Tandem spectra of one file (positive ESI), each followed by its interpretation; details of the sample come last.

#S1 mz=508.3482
185.154 | 1000 = C11H21O2+
153.128 | 716 = C10H17O+
143.107 | 351 = C8H15O2+
125.096 | 232 = C8H13O+
135.117 | 197 = C10H15+
203.164 | 143 = C11H23O3+
129.055 | 63 = C6H9O3+
186.157 | 63
161.118 | 46 = C8H17O3+
154.131 | 43
Call: Best ion formula, uncertain: C25H50NO9+. Confidence 0.88. Retention 7.5 min.

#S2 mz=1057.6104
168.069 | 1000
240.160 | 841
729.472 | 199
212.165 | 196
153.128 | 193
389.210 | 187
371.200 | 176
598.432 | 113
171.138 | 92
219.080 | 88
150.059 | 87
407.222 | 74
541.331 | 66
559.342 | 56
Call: Small ions: 171.138 C10H19O2+, 153.128 C10H17O+. Retention 7.9 min.

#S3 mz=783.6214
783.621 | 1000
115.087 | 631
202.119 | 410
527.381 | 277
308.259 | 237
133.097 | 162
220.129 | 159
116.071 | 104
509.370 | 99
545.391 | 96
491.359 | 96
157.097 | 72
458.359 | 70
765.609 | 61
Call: Small ions: 157.097 C7H13N2O2+, 133.097 C5H13N2O2+, 116.071 C5H10NO2+, 115.087 C5H11N2O+. Retention 8.0 min.

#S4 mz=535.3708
535.372 | 1000 = C28H52N2NaO6+ (precursor)
185.154 | 220 = C11H21O2+
153.128 | 196 = C10H17O+
123.081 | 132 = C8H11O+
365.241 | 118 = C18H34N2NaO4+
379.257 | 81 = C19H36N2NaO4+
171.138 | 73 = C10H19O2+
115.075 | 72 = C6H11O2+
135.117 | 66 = C10H15+
123.042 | 49 = C5H8NaO2+
109.101 | 48 = C8H13+
113.060 | 47 = C6H9O2+
101.060 | 43 = C5H9O2+
139.075 | 42 = C8H11O2+
Call: C28H52N2NaO6+; most likely C28H52N2O6 as [M+Na]+. No structure assigned. Another ion of the same compound would help confirm this. Confidence 0.77. Retention 8.0 min.

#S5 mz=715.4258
715.426 | 1000 = C35H64NaO13+ (precursor)
123.081 | 171 = C8H11O+
123.042 | 154 = C5H8NaO2+
197.079 | 140 = C8H14NaO4+
503.248 | 120
121.028 | 109 = C7H5O2+
109.101 | 94 = C8H13+
137.058 | 78 = C6H10NaO2+
211.094 | 76 = C9H16NaO4+
131.070 | 69 = C6H11O3+
315.105 | 66 = C12H20NaO8+
459.425 | 65
169.086 | 61 = C9H13O3+
685.957 | 59
Call: Best ion formula, uncertain: C35H64NaO13+. Another ion of the same compound would help confirm this. Confidence 0.57. Retention 8.1 min.

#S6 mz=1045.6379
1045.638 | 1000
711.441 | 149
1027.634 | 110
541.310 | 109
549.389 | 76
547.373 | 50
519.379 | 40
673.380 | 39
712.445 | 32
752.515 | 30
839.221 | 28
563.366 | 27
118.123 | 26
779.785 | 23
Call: Best ion formula, uncertain: C48H86N12NaO12+. Retention 8.3 min.

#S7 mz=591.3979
591.398 | 1000 = C31H56N2NaO7+ (precursor)
421.268 | 231 = C21H38N2NaO5+
501.366 | 38 = C28H50N2NaO4+ (C3H6O3 lost)
573.387 | 23 = C31H54N2NaO6+ (H2O lost)
422.271 | 23
531.374 | 17
403.257 | 16 = C21H36N2NaO4+
123.042 | 13 = C5H8NaO2+
123.080 | 12 = C8H11O+
255.121 | 11 = C11H20NaO5+
Call: C31H56N2NaO7+; most likely C31H56N2O7 as [M+Na]+. No structure assigned. Class: Carboxylic acids and derivatives. Confidence 0.81. Retention 8.4 min.

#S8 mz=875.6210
240.160 | 1000 = C13H22NO3+
693.542 | 575 = C40H73N2O7+
118.123 | 383 = C6H16NO+
212.165 | 339 = C12H22NO2+
153.128 | 287 = C10H17O+
254.175 | 256 = C14H24NO3+
321.254 | 254 = C19H33N2O2+
169.134 | 119 = C9H17N2O+
694.544 | 114
226.180 | 110 = C13H24NO2+
339.265 | 100 = C19H35N2O3+
167.143 | 92 = C11H19O+
171.138 | 80 = C10H19O2+
612.447 | 71 = C34H62NO8+
Call: [M+H]+ of C46H86N2O13; a weak lead is CCCCCCCC(COC1OC(C)C(O)C(O)C1O)CC(=O)OC(CCCCCCC)CC(=O)OC(CCCCCCC)CC(=O)NC(CO)C(=O)NC(CO)CC(C)C or something close to it. Confidence 0.50. Retention 8.6 min.

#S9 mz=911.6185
911.618 | 1000 = C47H88N2NaO13+ (precursor)
549.388 | 140 = C29H54N2NaO6+
577.419 | 116 = C31H58N2NaO6+
379.257 | 103 = C19H36N2NaO4+
555.351 | 38
407.288 | 29 = C21H40N2NaO4+
550.390 | 25
578.423 | 23
527.320 | 18
379.279 | 8
804.578 | 6
765.563 | 6
530.716 | 6
126.984 | 6
Call: C47H88N2NaO13+; most likely C47H88N2O13 as [M+Na]+. No structure assigned. Another ion of the same compound would help confirm this. Confidence 0.73. Retention 8.8 min.

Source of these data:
Sample origin: Variovorax sp. YR634
Instrument: Q Exactive
Medium: R2A
Extract: methanol-water (1:1)
Method: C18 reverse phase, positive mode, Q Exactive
Strain: Variovorax sp. YR634
Material: culture supernatant
Data set: Populus trees 153 microbial isolates
